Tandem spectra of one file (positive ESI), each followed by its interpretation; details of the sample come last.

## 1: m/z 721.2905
strong (>30%): 165.0909 [C10H13O2+] 201.1120 [C10H17O4+] 137.0961 [C9H13O+] 183.1015 [C10H15O3+] 211.0964 [C11H15O4+]
medium (5-30%): 109.1015 [C8H13+] 229.1067 97.0288 [C5H5O2+] 121.1014 [C9H13+] 161.0444 [C6H9O5+] 285.1333 [C14H21O6+]
weak (<5%): 143.0702 [C7H11O3+] 155.1067 [C9H15O2+]
Best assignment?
Tentative composition C32H49O18+. Confidence 0.84. Eluted at 4.0 min.

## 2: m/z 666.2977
strong (>30%): 163.0752 [C10H11O2+] 564.2286 [C24H38NO14+] 384.1503 [C14H26NO11+] 366.1392 181.0858 [C10H13O3+] 204.0864 158.0811 [C7H12NO3+] 259.0826 [C11H15O7+]
medium (5-30%): 135.0806 [C9H11O+] 222.0968 140.0703 546.2172 666.2956 [C29H48NO16+ (precursor)] 186.0757 457.1844 403.1244 [C17H23O11+] 107.0859 [C8H11+] 93.0705 [C7H9+] 117.0700 [C9H9+] 133.0645 [C9H9O+] 265.1433 145.0498 [C6H9O4+]
What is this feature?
Tentative composition C29H48NO16+. Confidence 0.59. Eluted at 4.1 min.

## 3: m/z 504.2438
strong (>30%): 163.0752 [C10H11O2+] 186.0760 [C8H12NO4+] 181.0858 [C10H13O3+] 222.0971 [C8H16NO6+] 204.0864 [C8H14NO5+]
medium (5-30%): 164.0788 137.0595 [C8H9O2+] 140.0708 135.0804 [C9H11O+] 402.1754 312.1306 [C11H22NO9+] 158.0811 [C7H12NO3+] 85.0290 [C4H5O2+] 131.0490 [C9H7O+] 138.0634 176.0784 384.1652 [C18H26NO8+] 175.0751 [C11H11O2+] 324.1311 [C12H22NO9+] 168.0653 [C8H10NO3+] 366.1541
weak (<5%): 187.0749
Best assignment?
Tentative composition C23H38NO11+. Confidence 0.86. Eluted at 4.1 min.

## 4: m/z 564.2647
strong (>30%): 163.0753 [C10H11O2+] 264.1075 282.1181 181.0858 [C10H13O3+]
medium (5-30%): 135.0805 [C9H11O+] 246.0971 [C10H16NO6+] 462.1967 [C20H32NO11+] 444.1853 89.0602 [C4H9O2+] 93.0702 [C7H9+]
weak (<5%): 133.0861 [C6H13O3+] 107.0858 [C8H11+] 200.0913
Identity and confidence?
Ion C25H42NO13+, likely [M+H]+ of C25H41NO13; structure open. Confidence 0.81. Eluted at 4.2 min.

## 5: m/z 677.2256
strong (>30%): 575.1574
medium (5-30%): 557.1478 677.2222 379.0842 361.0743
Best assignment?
Composition C27H42NaO18+; not identified further. Another ion of the same compound would help confirm this. Eluted at 4.2 min.

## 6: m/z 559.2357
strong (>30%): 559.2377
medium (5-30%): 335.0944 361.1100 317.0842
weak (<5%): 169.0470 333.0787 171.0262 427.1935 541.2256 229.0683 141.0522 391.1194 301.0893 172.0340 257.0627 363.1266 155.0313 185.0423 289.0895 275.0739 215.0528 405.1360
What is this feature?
Tentative composition C24H40NaO13+. Eluted at 4.2 min.

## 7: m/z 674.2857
strong (>30%): 181.0858 [C10H13O3+] 163.0753 [C10H11O2+] 97.0288 [C5H5O2+]
medium (5-30%): 115.0392 [C5H7O3+] 161.0445 [C6H9O5+] 135.0806 [C9H11O+]
weak (<5%): 321.0812 94.0656 [C6H8N+]
Identity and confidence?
Tentative composition C27H48NO18+. Confidence 0.59. Eluted at 4.3 min.

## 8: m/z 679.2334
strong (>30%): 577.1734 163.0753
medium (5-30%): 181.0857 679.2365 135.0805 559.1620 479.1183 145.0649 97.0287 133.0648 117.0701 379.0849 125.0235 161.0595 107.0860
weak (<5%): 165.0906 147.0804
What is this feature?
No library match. Formula: undetermined. By mass alone: 117.0701 C9H9+, 107.0860 C8H11+, 97.0287 C5H5O2+. Eluted at 4.4 min.

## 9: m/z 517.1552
strong (>30%): 415.1207 163.0753 [C10H11O2+] 181.0858 [C10H13O3+] 179.0702 [C10H11O3+] 161.0596 [C10H9O2+] 499.1439 97.0288 [C5H5O2+] 135.0805 [C9H11O+]
medium (5-30%): 145.0648 [C10H9O+] 125.0234 [C6H5O3+] 481.1335 117.0701 [C9H9+] 107.0859 [C8H11+] 517.1613 [C22H29O14+ (precursor)] 133.0648 [C9H9O+] 199.0966 [C10H15O4+] 339.1068 121.0649 [C8H9O+] 469.1360 [C21H25O12+ (loss of CH4O2)] 69.0342 [C4H5O+] 161.0446 [C6H9O5+] 151.0755 [C9H11O2+]
Identity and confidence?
Tentative composition C22H29O14+. Confidence 0.79. Eluted at 4.4 min.

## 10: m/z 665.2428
strong (>30%): 163.0752 [C10H11O2+] 135.0804 [C9H11O+] 181.0857 [C10H13O3+] 145.0647 [C10H9O+]
medium (5-30%): 117.0700 [C9H9+] 97.0288 [C5H5O2+] 107.0859 [C8H11+] 325.1445 [C20H21O4+] 127.0391 [C6H7O3+] 133.0647 [C9H9O+] 165.0911 [C10H13O2+] 465.1388 147.0805 [C10H11O+] 119.0856 [C9H11+] 69.0341 [C4H5O+] 161.0600 [C10H9O2+] 483.1482 343.1540 [C20H23O5+] 79.0548 [C6H7+] 85.0288 [C4H5O2+] 91.0547 [C7H7+] 179.0704 [C10H11O3+]
Which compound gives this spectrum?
Tentative composition C32H41O15+. Confidence 0.77. Eluted at 4.5 min.

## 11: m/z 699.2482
strong (>30%): 163.0752 [C10H11O2+] 181.0858 [C10H13O3+] 135.0805 [C9H11O+]
medium (5-30%): 481.1340 [C22H25O12+] 97.0288 [C5H5O2+] 145.0648 [C10H9O+] 107.0859 [C8H11+] 117.0700 [C9H9+] 165.0910 [C10H13O2+] 343.1537 133.0647 [C9H9O+] 199.0966 [C10H15O4+] 361.1645 [C20H25O6+] 119.0856 [C9H11+] 161.0444 [C6H9O5+] 153.0909 [C9H13O2+] 179.0704 [C10H11O3+] 499.1432 325.1441 [C20H21O4+] 95.0496 [C6H7O+] 182.0895 121.0648 [C8H9O+]
Which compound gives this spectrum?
Tentative composition C32H43O17+. Confidence 0.89. Eluted at 4.6 min.

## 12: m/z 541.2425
strong (>30%): 163.0753 [C10H11O2+] 135.0805 [C9H11O+] 181.0858 [C10H13O3+] 145.0648 [C10H9O+]
medium (5-30%): 117.0701 [C9H9+] 107.0859 [C8H11+] 165.0910 [C10H13O2+] 133.0648 [C9H9O+] 179.0704 [C10H11O3+] 95.0496 [C6H7O+] 119.0857 [C9H11+] 105.0702 [C8H9+] 79.0548 [C6H7+] 343.1537 147.0805 [C10H11O+] 93.0704 [C7H9+] 91.0547 [C7H7+] 153.0909 [C9H13O2+] 93.0339 [C6H5O+] 97.0651 [C6H9O+] 325.1430 161.0597 [C10H9O2+]
Identity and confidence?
Tentative composition C30H37O9+. Confidence 0.77. Eluted at 4.7 min.

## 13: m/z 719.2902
strong (>30%): 163.0752 [C10H11O2+] 181.0858 [C10H13O3+] 135.0804 [C9H11O+] 165.0909 [C10H13O2+]
medium (5-30%): 339.1067 179.0702 [C10H11O3+] 343.1532 145.0647 [C10H9O+] 321.0962 323.1120 361.1642 117.0700 [C9H9+] 341.1223 133.0647 [C9H9O+] 325.1429 199.0963 [C10H15O4+] 107.0858 [C8H11+] 161.0596 [C10H9O2+] 147.0802 [C10H11O+] 119.0857 [C9H11+] 521.2023 [C26H33O11+] 105.0700 [C8H9+]
What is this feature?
Tentative composition C36H47O15+. Confidence 0.81. Eluted at 4.8 min.

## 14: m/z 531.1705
strong (>30%): 165.0909 [C10H13O2+] 181.0858 [C10H13O3+] 135.0805 [C9H11O+] 97.0652 [C6H9O+] 353.1226 97.0288 [C5H5O2+] 163.0752 [C10H11O2+] 93.0703 [C7H9+] 173.0445 [C7H9O5+] 107.0858 [C8H11+] 153.0910 [C9H13O2+] 117.0701 [C9H9+] 119.0857 [C9H11+]
medium (5-30%): 79.0548 [C6H7+] 199.0961 109.1015 [C8H13+] 127.0391 [C6H7O3+] 69.0342 [C4H5O+] 155.0338 [C7H7O4+] 143.0338 [C6H7O4+] 105.0701 [C8H9+] 145.0496 [C6H9O4+]
What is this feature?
Tentative composition C23H31O14+. Confidence 0.78. Eluted at 4.8 min.

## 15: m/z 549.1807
strong (>30%): 181.0858 [C10H13O3+] 163.0753 [C10H11O2+] 97.0288 [C5H5O2+] 173.0444 [C7H9O5+] 135.0804 [C9H11O+] 199.0964 [C10H15O4+]
medium (5-30%): 117.0701 [C9H9+] 107.0858 [C8H11+] 165.0910 [C10H13O2+] 69.0342 [C4H5O+] 151.0753 [C9H11O2+] 353.1230 [C17H21O8+] 115.0392 [C5H7O3+] 133.0648 [C9H9O+] 127.0389 [C6H7O3+] 85.0290 [C4H5O2+] 79.0548 [C6H7+] 145.0495 [C6H9O4+] 97.0651 [C6H9O+] 93.0703 [C7H9+] 153.0912 [C9H13O2+] 105.0703 [C8H9+]
What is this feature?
Tentative composition C23H33O15+. Confidence 0.59. Eluted at 4.9 min.

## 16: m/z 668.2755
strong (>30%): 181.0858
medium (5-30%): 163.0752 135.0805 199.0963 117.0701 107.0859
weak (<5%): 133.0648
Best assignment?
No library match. Formula: undetermined. By mass alone: 117.0701 C9H9+, 107.0859 C8H11+. Eluted at 4.9 min.

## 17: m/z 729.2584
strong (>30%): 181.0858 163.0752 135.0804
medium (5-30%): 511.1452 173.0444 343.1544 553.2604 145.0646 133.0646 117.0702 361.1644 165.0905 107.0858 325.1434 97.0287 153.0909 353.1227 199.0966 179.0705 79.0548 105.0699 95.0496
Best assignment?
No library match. Candidate ion formulas, none certain: C27H46N4O17P+ (score 0.30, explains 100%). By mass alone: 117.0702 C9H9+, 107.0858 C8H11+, 105.0699 C8H9+, 97.0287 C5H5O2+, 95.0496 C6H7O+, 79.0548 C6H7+. Eluted at 4.9 min.

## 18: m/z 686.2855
strong (>30%): 181.0858 [C10H13O3+] 163.0752 [C10H11O2+]
medium (5-30%): 97.0288 [C5H5O2+] 135.0804 [C9H11O+]
weak (<5%): 94.0654 115.0392 [C5H7O3+]
Identity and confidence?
Tentative composition C28H48NO18+. Confidence 0.82. Eluted at 4.9 min.

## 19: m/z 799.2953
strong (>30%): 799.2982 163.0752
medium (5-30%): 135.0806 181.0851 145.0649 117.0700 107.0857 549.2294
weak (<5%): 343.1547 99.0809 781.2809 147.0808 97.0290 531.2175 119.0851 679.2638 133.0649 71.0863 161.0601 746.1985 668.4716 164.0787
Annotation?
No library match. Formula: undetermined. By mass alone: 117.0700 C9H9+, 107.0857 C8H11+, 99.0809 C6H11O+, 97.0290 C5H5O2+, 71.0863 C5H11+. Eluted at 4.9 min.

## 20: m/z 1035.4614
strong (>30%): 529.2256 465.1722 [C30H25O5+] 363.1056 [C16H20NaO8+]
medium (5-30%): 427.1577 [C18H28NaO10+] 181.0859 [C10H13O3+] 163.0754 [C10H11O2+] 746.2302
weak (<5%): 395.1345
Which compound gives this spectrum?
Ion C46H76NaO24+, likely [2M+Na]+ of C23H38O12; structure open. Another ion of the same compound would help confirm this. Confidence 0.77. Eluted at 5.0 min.

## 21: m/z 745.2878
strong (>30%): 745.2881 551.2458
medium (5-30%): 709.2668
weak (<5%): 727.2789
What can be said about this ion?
Tentative composition C32H50NaO18+. Another ion of the same compound would help confirm this. Eluted at 5.0 min.

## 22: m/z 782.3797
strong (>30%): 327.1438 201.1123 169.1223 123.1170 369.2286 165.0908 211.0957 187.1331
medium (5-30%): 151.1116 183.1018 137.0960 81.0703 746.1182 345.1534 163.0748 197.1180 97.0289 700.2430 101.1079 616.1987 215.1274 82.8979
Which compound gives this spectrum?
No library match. Formula: undetermined. By mass alone: 123.1170 C9H15+, 101.1079 C5H13N2+, 97.0289 C5H5O2+, 81.0703 C6H9+. Eluted at 5.3 min.

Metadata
Organism: Valeriana officinalis
Instrument: Orbitrap Fusion
Run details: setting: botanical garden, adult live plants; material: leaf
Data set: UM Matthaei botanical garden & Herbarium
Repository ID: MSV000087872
